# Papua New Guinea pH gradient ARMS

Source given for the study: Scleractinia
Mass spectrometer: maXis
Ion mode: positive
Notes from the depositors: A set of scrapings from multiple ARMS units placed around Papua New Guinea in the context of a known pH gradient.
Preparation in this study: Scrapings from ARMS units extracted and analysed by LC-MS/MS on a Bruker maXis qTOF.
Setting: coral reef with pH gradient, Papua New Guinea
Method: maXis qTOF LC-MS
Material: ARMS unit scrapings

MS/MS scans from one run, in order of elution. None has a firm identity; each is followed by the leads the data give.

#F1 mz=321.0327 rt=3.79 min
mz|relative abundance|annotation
114.066|10000|C4H8N3O+
207.975|1775|C9H7BrN+
209.973|1418|
159.082|820|
112.048|798|
155.084|527|
131.073|485|
165.062|470|
208.085|435|C13H10N3+
253.931|435|
ID: Best ion formula, uncertain: C13H14BrN4O+.
Structure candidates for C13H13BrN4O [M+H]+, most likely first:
- CN1C(=O)C(Cc2c[nH]c3cc(Br)ccc23)N=C1N: 0.48
- none of these: 0.52

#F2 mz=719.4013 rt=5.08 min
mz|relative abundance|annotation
423.361|10000|
191.174|9351|
424.365|6655|
442.370|5630|
127.113|4949|C8H15O+
441.371|4265|
187.143|3550|
123.117|3516|C9H15+
255.210|3140|C19H27+
233.192|3105|
ID: Best ion formula, uncertain: C36H63O12S+.
Structure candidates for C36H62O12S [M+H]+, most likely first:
- CC(C)(O)C1CCC2(CO)C(O)CC3(C)C(CCC4C5(C)CCC(OC6OC(CO)C(O)C(O)C6OS(=O)(=O)O)C(C)(C)C5CCC43C)C12: 0.36
- CC(C)=CCCC(C)(O)C1CCC2(C)C1C(OS(=O)(=O)O)CC1C3(C)CCC(OC4OC(CO)C(O)C(O)C4O)C(C)(C)C3C(O)CC12C: 0.04
- none of these: 0.60

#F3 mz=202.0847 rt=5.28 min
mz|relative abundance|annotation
115.054|10000|C9H7+ (C3H5NO2 lost)
142.064|3298|C10H8N+ (C2H4O2 lost)
170.060|2610|C11H8NO+ (CH4O lost)
176.976|1188|
171.056|1177|
141.053|894|
138.964|640|
120.996|629|
158.972|629|
132.970|599|
ID: Likely formula C12H11NO2 ([M+H]+, ion C12H12NO2+).

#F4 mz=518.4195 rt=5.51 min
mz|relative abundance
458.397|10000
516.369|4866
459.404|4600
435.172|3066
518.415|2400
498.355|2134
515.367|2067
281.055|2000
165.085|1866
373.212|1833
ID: Best ion formula, uncertain: C32H56NO4+. Much of the strong signal is not assigned to this ion.

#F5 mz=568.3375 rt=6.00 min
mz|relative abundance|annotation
184.073|10000|C5H15NO4P+
131.070|1830|C6H11O3+
411.252|1649|
511.354|1649|
370.116|1624|
293.100|1572|
295.024|1547|
185.076|1521|
213.125|1495|
535.618|1469|
ID: Best ion formula, uncertain: C30H51NO7P+. A better scan would help confirm this.

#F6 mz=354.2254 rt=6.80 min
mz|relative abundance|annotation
154.049|10000|C7H8NO3+
192.065|5986|C10H10NO3+
166.049|5479|C8H8NO3+
172.060|2483|C7H10NO4+
336.219|2277|C19H30NO4+ (H2O lost)
308.216|1865|
111.043|1693|C6H7O2+
337.220|1625|
264.197|1533|C16H26NO2+ (C3H6O3 lost)
318.202|1293|C19H28NO3+ (2 H2O lost)
ID: Best ion formula, uncertain: C19H32NO5+.
